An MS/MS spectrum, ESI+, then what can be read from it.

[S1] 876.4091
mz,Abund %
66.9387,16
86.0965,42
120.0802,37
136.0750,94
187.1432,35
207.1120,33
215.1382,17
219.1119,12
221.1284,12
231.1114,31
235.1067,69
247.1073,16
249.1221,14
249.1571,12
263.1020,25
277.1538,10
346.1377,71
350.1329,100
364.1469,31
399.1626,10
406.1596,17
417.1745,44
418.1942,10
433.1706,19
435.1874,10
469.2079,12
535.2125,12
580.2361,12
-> Small ions: 120.0802 C8H10N+, 86.0965 C5H12N+. Possible markers: 120.0802 (phenylalanine immonium), 86.0965 (leucine or isoleucine immonium). It comes off at 12.9 min.

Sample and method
Species: Planococcus maritimus
MS platform: Q Exactive Plus
Study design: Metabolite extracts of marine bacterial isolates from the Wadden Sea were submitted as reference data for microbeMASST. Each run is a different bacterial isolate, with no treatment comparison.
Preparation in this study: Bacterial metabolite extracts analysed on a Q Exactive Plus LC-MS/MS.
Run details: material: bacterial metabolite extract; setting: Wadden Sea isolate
Data set: microbeMASST submission MPI Bremen
Repository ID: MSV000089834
